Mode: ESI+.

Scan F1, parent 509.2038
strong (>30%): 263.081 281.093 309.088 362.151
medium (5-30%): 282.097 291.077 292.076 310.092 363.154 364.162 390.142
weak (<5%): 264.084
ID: Likely formula C26H28N4O7 ([M+H]+, ion C26H29N4O7+). Retention 5.2 min.
Peak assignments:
362.151 C21H20N3O3+ (C5H9NO4 lost)
309.088 C17H13N2O4+
291.077 C17H11N2O3+
281.093 C16H13N2O3+
263.081 C16H11N2O2+
Ranked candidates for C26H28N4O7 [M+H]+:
CC(C)C(NC(=O)CN1C(=O)c2ccccc2N2C(=O)c3ccccc3C12)C(=O)NC(C(=O)O)C(C)O (in silico) 11%
CC(C)C(NC(=O)c1cc2c([nH]c3ccccc32)c(-c2ccc(CO)o2)n1)C(=O)NC(C(=O)O)C(C)O (in silico) 3%
none of these 86%

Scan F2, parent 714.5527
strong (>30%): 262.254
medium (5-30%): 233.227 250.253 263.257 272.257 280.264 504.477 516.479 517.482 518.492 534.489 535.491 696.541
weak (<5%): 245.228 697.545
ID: Tentatively the lipid HexCer 34:2;O3 (C40H75NO9, [M+H]+). Retention 9.9 min.
Peak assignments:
696.541 C40H74NO8+ (H2O lost)
534.489 C34H64NO3+ (C6H12O6 lost)
518.492 C34H64NO2+ (C6H12O7 lost)
516.479 C34H62NO2+ (C6H14O7 lost)
504.477 C33H62NO2+
280.264 C18H34NO+
262.254 C18H32N+
250.253 C17H32N+
233.227 C17H29+

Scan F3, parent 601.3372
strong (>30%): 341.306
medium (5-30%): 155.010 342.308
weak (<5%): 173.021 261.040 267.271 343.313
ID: Probably LPI 18:0, C27H53O12P, as [M+H]+. Retention 7.4 min.
Peak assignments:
341.306 C21H41O3+
155.010 C3H8O5P+

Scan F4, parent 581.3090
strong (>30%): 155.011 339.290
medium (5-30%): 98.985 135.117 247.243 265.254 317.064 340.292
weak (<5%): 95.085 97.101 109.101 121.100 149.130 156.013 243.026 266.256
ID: Tentatively the lipid LPI 18:1 (C27H51O12P, [M+H-H2O]+). Retention 7.0 min.
Peak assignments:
339.290 C21H39O3+
317.064 C9H18O10P+
265.254 C18H33O+
247.243 C18H31+
155.011 C3H8O5P+
135.117 C10H15+
98.985 H4O4P+
97.101 C7H13+
95.085 C7H11+

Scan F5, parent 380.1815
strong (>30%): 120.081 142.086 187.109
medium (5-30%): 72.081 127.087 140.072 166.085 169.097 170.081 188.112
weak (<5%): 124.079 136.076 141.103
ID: Likely Asp-Val-Phe, CC(C)C(NC(=O)C(N)CC(=O)O)C(=O)NC(Cc1ccccc1)C(=O)O or a close isomer (C18H25N3O6, [M+H]+). Likely class: Polypeptides. Retention 3.3 min.
Peak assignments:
187.109 C8H15N2O3+ (C10H11NO3 lost)
170.081 C8H12NO3+
169.097 C8H13N2O2+
142.086 C7H12NO2+
127.087 C6H11N2O+
120.081 C8H10N+
72.081 C4H10N+
Ranked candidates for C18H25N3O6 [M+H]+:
Asp-Val-Phe, CC(C)C(NC(=O)C(N)CC(=O)O)C(=O)NC(Cc1ccccc1)C(=O)O 70%
none of these 30%

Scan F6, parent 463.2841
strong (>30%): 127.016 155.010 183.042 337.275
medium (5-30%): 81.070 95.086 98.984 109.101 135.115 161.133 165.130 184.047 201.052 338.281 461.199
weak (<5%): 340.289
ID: Tentatively CCCCCC=CCC=CCCCCCCCC(=O)OCC(O)COP(=O)(O)OCC or a related isomer (C23H43O7P, [M+H]+). Retention 7.5 min.
Peak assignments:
337.275 C21H37O3+ (C2H7O4P lost)
201.052 C5H14O6P+
183.042 C5H12O5P+
161.133 C12H17+
155.010 C3H8O5P+
127.016 C2H8O4P+
109.101 C8H13+
98.984 H4O4P+
95.086 C7H11+
81.070 C6H9+
Ranked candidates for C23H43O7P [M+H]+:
CCCCCC=CCC=CCCCCCCCC(=O)OCC(O)COP(=O)(O)OCC 50%
CCCCCC=CCC=CCCCCCCCC(=O)OC(CO)COP(=O)(O)OCC (in silico) 3%
none of these 47%

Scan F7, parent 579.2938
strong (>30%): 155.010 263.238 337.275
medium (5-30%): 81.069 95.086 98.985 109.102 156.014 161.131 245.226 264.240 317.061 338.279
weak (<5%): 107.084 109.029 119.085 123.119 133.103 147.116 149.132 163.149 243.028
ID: Best ion formula, uncertain: C27H48O11P+. Retention 6.6 min.
Peak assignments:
337.275 C21H37O3+
263.238 C18H31O+
163.149 C12H19+
155.010 C3H8O5P+
119.085 C9H11+
109.102 C8H13+
98.985 H4O4P+
95.086 C7H11+
81.069 C6H9+

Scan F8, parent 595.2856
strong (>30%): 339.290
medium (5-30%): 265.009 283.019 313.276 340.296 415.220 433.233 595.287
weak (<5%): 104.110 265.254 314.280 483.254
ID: Tentatively the lipid LPI 16:0 (C25H49O12P, [M+Na]+). Retention 6.8 min.
Peak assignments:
595.287 C25H49NaO12P+ precursor
433.233 C19H39NaO7P+ (C6H10O5 lost)
339.290 C21H39O3+
283.019 C6H13NaO9P+
265.254 C18H33O+
265.009 C6H11NaO8P+

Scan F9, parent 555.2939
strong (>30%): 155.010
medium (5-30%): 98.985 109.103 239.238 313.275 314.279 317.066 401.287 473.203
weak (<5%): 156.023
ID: Probably LPI 16:0, C25H49O12P, as [M+H-H2O]+. Retention 6.8 min.
Peak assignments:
313.275 C19H37O3+
239.238 C16H31O+
155.010 C3H8O5P+
98.985 H4O4P+

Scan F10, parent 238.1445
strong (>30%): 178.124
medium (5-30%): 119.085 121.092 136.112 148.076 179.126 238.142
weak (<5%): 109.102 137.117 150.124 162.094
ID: Likely formula C13H19NO3 ([M+H]+, ion C13H20NO3+). Retention 5.5 min.
Peak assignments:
238.142 C13H20NO3+ precursor
178.124 C11H16NO+ (C2H4O2 lost)
148.076 C9H10NO+ (C4H10O2 lost)
136.112 C9H14N+ (C4H6O3 lost)
119.085 C9H11+ (C4H9NO3 lost)
109.102 C8H13+ (C5H7NO3 lost)

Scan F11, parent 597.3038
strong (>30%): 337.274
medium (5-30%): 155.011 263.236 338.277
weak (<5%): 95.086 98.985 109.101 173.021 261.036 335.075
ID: Tentatively the lipid LPI 18:2 (C27H49O12P, [M+H]+). Retention 6.6 min.
Peak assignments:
337.274 C21H37O3+
335.075 C9H20O11P+
173.021 C3H10O6P+
155.011 C3H8O5P+
98.985 H4O4P+

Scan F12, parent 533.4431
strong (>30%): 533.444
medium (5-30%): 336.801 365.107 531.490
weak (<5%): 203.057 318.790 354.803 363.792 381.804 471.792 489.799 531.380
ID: Best ion formula, uncertain: C34H58N2NaO+. This ion alone may not settle the call. Retention 11.2 min.

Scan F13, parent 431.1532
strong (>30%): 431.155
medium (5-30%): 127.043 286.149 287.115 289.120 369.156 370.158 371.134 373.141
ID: Ion formula C17H28NaO11+; adduct and structure open. This scan alone may not settle the call. Retention 3.0 min.

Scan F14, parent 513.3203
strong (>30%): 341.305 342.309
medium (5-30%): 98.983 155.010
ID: Probably LPG 18:0, C24H49O9P, as [M+H]+. Retention 7.8 min.
Peak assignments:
341.305 C21H41O3+ (C3H9O6P lost)
155.010 C3H8O5P+

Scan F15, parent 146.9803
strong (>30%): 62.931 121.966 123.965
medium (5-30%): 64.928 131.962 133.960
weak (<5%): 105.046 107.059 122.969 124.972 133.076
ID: Reads as inorganic or metal-containing ion. Retention 13.1 min.

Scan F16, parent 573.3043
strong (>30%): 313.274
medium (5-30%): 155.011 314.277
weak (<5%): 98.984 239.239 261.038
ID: Probably LPI 16:0, C25H49O12P, as [M+H]+. Retention 6.8 min.
Peak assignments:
313.274 C19H37O3+
155.011 C3H8O5P+

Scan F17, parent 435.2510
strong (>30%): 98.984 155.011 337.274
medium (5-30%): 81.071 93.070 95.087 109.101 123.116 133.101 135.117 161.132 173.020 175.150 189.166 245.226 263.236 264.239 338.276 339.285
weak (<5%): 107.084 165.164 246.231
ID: Tentatively the lipid LPA 18:2 (C21H39O7P, [M+H]+). Retention 7.2 min.
Peak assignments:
337.274 C21H37O3+ (H3PO4 lost)
245.226 C18H29+ (C3H11O7P lost)
165.164 C12H21+
155.011 C3H8O5P+
135.117 C10H15+
133.101 C10H13+
109.101 C8H13+
98.984 H4O4P+
93.070 C7H9+
81.071 C6H9+

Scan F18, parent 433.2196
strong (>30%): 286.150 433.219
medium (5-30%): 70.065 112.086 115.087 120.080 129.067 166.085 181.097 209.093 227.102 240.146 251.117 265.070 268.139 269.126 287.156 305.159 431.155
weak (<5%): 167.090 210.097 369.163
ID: Likely formula C20H28N6O5 ([M+H]+, ion C20H29N6O5+). Retention 2.9 min.

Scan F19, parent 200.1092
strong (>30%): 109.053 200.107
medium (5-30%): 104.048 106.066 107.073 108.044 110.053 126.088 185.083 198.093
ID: Fragments with one fitting formula: 106.066 C7H8N+. Retention 5.6 min.

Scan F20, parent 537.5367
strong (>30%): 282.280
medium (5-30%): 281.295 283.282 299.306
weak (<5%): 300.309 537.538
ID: Tentatively N-[2-(hexadecanoylamino)ethyl]hexadecanamide, CCCCCCCCCCCCCCCC(=O)NCCNC(=O)CCCCCCCCCCCCCCC or a related isomer (C34H68N2O2, [M+H]+). Retention 12.0 min.
Peak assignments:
537.538 C34H69N2O2+ precursor
299.306 C18H39N2O+
282.280 C18H36NO+
281.295 C18H37N2+
Ranked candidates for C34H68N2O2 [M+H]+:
N-[2-(hexadecanoylamino)ethyl]hexadecanamide, CCCCCCCCCCCCCCCC(=O)NCCNC(=O)CCCCCCCCCCCCCCC 68%
none of these 32%

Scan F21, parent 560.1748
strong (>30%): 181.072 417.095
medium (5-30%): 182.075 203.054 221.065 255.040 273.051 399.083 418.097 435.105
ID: Best ion formula, uncertain: C22H35KNO13+. This ion alone may not settle the call. Retention 0.7 min.

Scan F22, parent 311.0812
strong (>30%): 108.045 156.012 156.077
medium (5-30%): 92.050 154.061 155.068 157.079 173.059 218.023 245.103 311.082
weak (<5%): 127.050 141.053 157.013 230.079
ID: Likely Sulfadimethoxine, COc1cc(NS(=O)(=O)c2ccc(N)cc2)nc(OC)n1 (C12H14N4O4S, [M+H]+). Retention 4.3 min.
Peak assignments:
311.082 C12H15N4O4S+ precursor
218.023 C6H8N3O4S+ (*S(=O)(=O)Nc1cc(OC)nc(OC)n1)
156.077 C6H10N3O2+ (*Nc1cc(OC)nc(OC)n1)
156.012 C6H6NO2S+ (*S(=O)(=O)c1ccc(N)cc1)
154.061 C6H8N3O2+ (*Nc1cc(OC)nc(OC)n1)
108.045 C6H6NO+
92.050 C6H6N+ (*c1ccc(N)cc1)
Ranked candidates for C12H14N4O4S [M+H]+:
Sulfadimethoxine, COc1cc(NS(=O)(=O)c2ccc(N)cc2)nc(OC)n1 79%
sulphamoprine, COc1cc(OC)nc(NS(=O)(=O)c2ccc(N)cc2)n1 9%
Sulfadoxine, COc1ncnc(NS(=O)(=O)c2ccc(N)cc2)c1OC 5%
none of these 7%

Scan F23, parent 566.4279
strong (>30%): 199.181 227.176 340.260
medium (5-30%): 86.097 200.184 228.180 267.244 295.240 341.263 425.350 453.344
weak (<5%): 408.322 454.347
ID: Tentatively Viscumamide, CCC(C)C1NC(=O)C(CC(C)C)NC(=O)C(C(C)CC)NC(=O)C(CC(C)C)NC(=O)C(CC(C)C)NC1=O or a related isomer (C30H55N5O5, [M+H]+). Retention 7.2 min.
Peak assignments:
453.344 C24H45N4O4+ (C6H11NO lost)
425.350 C23H45N4O3+ (C7H11NO2 lost)
340.260 C18H34N3O3+
267.244 C16H31N2O+
227.176 C12H23N2O2+
199.181 C11H23N2O+
86.097 C5H12N+
Ranked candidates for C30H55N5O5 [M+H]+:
CC(C)CC1NC(=O)C(CC(C)C)NC(=O)C(CC(C)C)NC(=O)C(CC(C)C)NC(=O)C(CC(C)C)NC1=O 19%
Viscumamide, CCC(C)C1NC(=O)C(CC(C)C)NC(=O)C(C(C)CC)NC(=O)C(CC(C)C)NC(=O)C(CC(C)C)NC1=O 13%
Clavatustide C, CCC(C)C1NC(=O)C(CC(C)C)NC(=O)C(CC(C)C)NC(=O)C(CC(C)C)NC(=O)C(C(C)CC)NC1=O 7%
Cyclo-(L-Ile-Leu-Leu-Leu-Leu), CCC(C)C1NC(=O)C(CC(C)C)NC(=O)C(CC(C)C)NC(=O)C(CC(C)C)NC(=O)C(CC(C)C)NC1=O 7%
none of these 54%

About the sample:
Source given for the study: food metagenome
MS platform: maXis
Extract: ethanol-water (19:1)
Material: Chocolate_sweet_or_dark
Method: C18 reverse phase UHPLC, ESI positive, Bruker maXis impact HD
Setting: solid material, frozen
Food category: food_source_plant
Project: GFOP - Food - Beverage - Data set 1
